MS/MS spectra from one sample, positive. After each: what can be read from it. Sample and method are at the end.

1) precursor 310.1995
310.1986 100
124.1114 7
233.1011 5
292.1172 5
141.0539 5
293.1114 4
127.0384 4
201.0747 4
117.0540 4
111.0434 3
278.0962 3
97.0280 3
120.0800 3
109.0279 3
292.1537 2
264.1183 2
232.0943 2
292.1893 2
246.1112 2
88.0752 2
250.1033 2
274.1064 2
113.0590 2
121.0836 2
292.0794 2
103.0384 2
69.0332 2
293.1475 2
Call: Losses from the precursor: H2O to 292.1893. Small ions: 141.0539 C7H9O3+, 127.0384 C6H7O3+, 124.1114 C8H14N+. Observed at 2.9 min.

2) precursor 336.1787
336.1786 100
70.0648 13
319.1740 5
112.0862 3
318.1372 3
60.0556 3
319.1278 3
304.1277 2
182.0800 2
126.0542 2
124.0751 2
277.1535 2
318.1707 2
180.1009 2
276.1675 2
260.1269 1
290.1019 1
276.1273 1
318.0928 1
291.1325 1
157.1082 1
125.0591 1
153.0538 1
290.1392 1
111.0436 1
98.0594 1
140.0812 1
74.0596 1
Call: Small ions: 126.0542 C6H8NO2+, 112.0862 C5H10N3+, 70.0648 C4H8N+. Commonly read as 70.0648 (proline immonium), though other structures fit. Observed at 2.9 min.

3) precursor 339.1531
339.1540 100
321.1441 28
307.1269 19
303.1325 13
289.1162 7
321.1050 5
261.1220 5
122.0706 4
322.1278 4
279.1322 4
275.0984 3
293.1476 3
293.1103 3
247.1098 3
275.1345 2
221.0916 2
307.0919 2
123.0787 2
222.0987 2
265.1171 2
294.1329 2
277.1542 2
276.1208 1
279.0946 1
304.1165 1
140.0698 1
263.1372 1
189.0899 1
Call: Losses from the precursor: CH4O to 307.1269, 2 H2O to 303.1325, CH2O2 to 293.1476, C2H4O2 to 279.1322. Main product ions: 307.1269 C15H19N2O5+, 303.1325 C16H19N2O4+, 289.1162 C15H17N2O4+, 261.1220 C14H17N2O3+. Composition C16H23N2O6+; not identified further. Observed at 2.9 min.

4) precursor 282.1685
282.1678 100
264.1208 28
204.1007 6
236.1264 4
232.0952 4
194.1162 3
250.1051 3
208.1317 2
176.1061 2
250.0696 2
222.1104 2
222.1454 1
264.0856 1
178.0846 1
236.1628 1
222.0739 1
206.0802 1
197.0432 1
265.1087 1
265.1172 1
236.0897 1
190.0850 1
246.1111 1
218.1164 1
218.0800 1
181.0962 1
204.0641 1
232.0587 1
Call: Losses from the precursor: C2H6O to 236.1264. Ion C15H24NO4+, likely [M+H]+ of C15H23NO4; structure open. Observed at 2.9 min.

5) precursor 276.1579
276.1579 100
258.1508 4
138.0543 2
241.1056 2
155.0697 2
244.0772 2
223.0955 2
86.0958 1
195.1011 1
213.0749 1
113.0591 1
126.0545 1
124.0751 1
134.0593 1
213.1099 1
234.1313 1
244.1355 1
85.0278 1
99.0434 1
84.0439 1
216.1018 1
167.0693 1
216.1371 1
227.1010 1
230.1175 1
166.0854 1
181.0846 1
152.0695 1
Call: Losses from the precursor: C2H4O2 to 216.1371. Best ion formula, uncertain: C16H22NO3+. Observed at 3.0 min.

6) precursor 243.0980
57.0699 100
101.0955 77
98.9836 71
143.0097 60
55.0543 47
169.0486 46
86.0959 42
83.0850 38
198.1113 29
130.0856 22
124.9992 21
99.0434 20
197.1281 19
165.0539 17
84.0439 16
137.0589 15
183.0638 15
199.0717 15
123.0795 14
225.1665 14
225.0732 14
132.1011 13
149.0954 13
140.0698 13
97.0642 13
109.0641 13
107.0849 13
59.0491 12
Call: Small ions: 101.0955 C6H13O+, 57.0699 C4H9+, 55.0543 C4H7+. Observed at 3.0 min.

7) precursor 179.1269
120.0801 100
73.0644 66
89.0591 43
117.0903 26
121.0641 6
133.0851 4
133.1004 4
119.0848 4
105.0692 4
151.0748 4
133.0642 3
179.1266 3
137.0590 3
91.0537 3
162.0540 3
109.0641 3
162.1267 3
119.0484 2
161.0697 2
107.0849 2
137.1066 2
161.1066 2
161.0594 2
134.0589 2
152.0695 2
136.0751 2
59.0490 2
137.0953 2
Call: Small ions: 120.0801 C8H10N+, 89.0591 C4H9O2+, 73.0644 C4H9O+. Commonly read as 120.0801 (phenylalanine immonium), 89.0591 (polyethylene glycol unit), though other structures fit. Observed at 3.0 min.

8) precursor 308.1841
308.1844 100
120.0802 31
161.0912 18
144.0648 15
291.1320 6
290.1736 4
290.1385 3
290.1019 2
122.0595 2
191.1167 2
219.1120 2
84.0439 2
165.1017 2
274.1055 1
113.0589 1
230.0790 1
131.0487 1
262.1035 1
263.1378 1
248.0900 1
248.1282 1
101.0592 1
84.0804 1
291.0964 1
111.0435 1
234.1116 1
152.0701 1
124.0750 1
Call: Losses from the precursor: H2O to 290.1736. Best ion formula, uncertain: C17H26NO4+. Observed at 3.0 min.

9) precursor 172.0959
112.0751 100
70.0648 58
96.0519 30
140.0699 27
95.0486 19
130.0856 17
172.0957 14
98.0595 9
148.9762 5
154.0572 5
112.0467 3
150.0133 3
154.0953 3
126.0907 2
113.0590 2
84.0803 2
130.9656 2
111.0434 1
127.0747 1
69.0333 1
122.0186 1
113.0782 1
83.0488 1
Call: Losses from the precursor: CH4O to 140.0699, C2H2O to 130.0856, C2H4O2 to 112.0751. Ion C8H14NO3+, likely [M+H]+ of C8H13NO3; structure open. Observed at 3.0 min.

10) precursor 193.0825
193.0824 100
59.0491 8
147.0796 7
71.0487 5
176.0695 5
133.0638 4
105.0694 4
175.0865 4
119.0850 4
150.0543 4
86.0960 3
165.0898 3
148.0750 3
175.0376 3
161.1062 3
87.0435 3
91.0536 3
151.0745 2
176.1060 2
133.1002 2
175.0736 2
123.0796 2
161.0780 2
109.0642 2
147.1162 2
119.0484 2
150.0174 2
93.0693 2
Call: Small ions: 87.0435 C4H7O2+, 71.0487 C4H7O+, 59.0491 C3H7O+. Observed at 3.0 min.

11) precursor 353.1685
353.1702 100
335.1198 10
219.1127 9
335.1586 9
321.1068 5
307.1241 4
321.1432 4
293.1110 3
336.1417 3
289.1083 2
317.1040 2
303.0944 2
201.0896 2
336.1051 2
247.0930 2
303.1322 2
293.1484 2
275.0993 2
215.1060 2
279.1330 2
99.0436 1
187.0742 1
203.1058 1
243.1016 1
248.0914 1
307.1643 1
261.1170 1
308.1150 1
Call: Losses from the precursor: NH3 to 336.1417, H2O to 335.1586, CH4O to 321.1432, C2H4O2 to 293.1484. Small ions: 99.0436 C5H7O2+. Observed at 3.0 min.

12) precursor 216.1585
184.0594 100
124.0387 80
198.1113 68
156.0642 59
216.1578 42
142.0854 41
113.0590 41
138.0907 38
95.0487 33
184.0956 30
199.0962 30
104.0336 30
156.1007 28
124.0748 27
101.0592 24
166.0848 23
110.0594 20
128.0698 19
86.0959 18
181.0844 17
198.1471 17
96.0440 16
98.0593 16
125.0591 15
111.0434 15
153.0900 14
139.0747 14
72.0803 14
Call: Losses from the precursor: H2O to 198.1471. Fragments: 142.0854 C7H12NO2+, 113.0590 C6H9O2+. Best ion formula, uncertain: C11H22NO3+. Observed at 3.0 min.

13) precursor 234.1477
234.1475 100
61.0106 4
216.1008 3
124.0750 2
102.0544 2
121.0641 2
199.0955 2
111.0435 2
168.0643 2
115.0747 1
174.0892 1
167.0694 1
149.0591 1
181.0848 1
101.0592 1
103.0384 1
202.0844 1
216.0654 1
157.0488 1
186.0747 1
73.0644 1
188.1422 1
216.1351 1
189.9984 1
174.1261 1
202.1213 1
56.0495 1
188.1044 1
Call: Losses from the precursor: CH4O to 202.1213, CH2O2 to 188.1422, C2H4O2 to 174.1261. Best ion formula, uncertain: C14H20NO2+. A better scan would help confirm this. Observed at 3.1 min.

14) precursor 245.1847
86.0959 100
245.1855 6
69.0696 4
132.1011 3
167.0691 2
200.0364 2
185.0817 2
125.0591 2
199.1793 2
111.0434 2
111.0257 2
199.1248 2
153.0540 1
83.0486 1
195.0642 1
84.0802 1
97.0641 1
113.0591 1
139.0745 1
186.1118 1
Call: Tentatively H-Leu-Ile-OH, CCC(C)C(NC(=O)C(N)CC(C)C)C(=O)O or a related isomer (C12H24N2O3, [M+H]+). Class: Carboxylic acids and derivatives. Observed at 3.1 min.
Structure candidates for C12H24N2O3 [M+H]+, most likely first: Isoleucylisoleucine, CCC(C)C(N)C(=O)NC(C(=O)O)C(C)CC: 0.06; Leucylleucine, CC(C)CC(N)C(=O)NC(CC(C)C)C(=O)O: 0.05; H-Leu-Ile-OH, CCC(C)C(NC(=O)C(N)CC(C)C)C(=O)O: 0.05; H-Ile-Leu-OH, CCC(C)C(N)C(=O)NC(CC(C)C)C(=O)O: 0.04; something else: 0.80

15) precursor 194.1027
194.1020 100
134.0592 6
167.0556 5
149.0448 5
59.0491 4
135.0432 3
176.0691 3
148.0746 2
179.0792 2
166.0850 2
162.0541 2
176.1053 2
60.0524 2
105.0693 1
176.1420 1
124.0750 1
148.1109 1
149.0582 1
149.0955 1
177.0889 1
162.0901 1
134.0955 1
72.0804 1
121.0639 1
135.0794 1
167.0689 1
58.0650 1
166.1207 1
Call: Losses from the precursor: C2H7N to 149.0448. Best ion formula, uncertain: C8H12N5O+. Observed at 3.2 min.

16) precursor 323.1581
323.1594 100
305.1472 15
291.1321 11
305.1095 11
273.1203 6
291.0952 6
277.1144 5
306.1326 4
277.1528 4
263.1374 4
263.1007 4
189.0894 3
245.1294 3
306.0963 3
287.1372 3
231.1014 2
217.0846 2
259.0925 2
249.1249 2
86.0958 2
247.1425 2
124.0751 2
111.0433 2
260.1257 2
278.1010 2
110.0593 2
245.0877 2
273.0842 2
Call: Losses from the precursor: NH3 to 306.1326, H2O to 305.1472, CH4O to 291.1321, CH2O2 to 277.1528. Best ion formula, uncertain: C16H23N2O5+. Observed at 3.2 min.

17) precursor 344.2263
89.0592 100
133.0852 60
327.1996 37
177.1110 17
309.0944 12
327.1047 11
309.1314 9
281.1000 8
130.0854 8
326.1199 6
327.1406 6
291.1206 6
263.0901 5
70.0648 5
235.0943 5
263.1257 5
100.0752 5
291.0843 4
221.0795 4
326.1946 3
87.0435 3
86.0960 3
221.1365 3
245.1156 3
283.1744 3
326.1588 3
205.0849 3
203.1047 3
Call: Losses from the precursor: NH3 to 327.1996. Main product ions: 327.1996 C14H31O8+, 177.1110 C8H17O4+, 133.0852 C6H13O3+, 89.0592 C4H9O2+. [M+NH4]+ of C14H30O8; probably heptaethylene glycol, OCCOCCOCCOCCOCCOCCOCCO or a near isomer. Observed at 3.2 min.
Structure candidates for C14H30O8 [M+NH4]+, most likely first: heptaethylene glycol, OCCOCCOCCOCCOCCOCCOCCO: 0.14; something else: 0.86

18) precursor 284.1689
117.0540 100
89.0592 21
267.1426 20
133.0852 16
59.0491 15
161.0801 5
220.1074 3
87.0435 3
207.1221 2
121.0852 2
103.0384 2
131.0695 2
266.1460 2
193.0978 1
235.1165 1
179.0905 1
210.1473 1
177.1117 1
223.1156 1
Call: Losses from the precursor: NH3 to 267.1426. Main product ions: 117.0540 C5H9O3+, 89.0592 C4H9O2+. Tentatively COC(=O)COCCOCCOCCOCCO (C11H22O7, [M+NH4]+). Observed at 3.2 min.
Structure candidates for C11H22O7 [M+NH4]+, most likely first: COC(=O)COCCOCCOCCOCCO: 0.69; something else: 0.31

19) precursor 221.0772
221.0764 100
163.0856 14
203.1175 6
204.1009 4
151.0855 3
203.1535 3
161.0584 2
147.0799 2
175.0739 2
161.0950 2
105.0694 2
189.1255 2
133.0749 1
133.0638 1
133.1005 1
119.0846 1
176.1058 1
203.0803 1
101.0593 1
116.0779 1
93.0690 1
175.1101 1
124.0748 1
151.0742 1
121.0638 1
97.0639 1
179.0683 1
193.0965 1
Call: Best ion formula, uncertain: C10H14NaO4+. Observed at 3.2 min.

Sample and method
Listed for the study as a whole: environmental samples, Synechococcus
Mass spectrometer: Q Exactive Plus
Preparation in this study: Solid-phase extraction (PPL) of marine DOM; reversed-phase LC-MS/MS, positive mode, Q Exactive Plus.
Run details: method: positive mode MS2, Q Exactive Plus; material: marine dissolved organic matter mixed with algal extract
Study: DOM Inter-Laboratory-LCMS-2021-Lab030
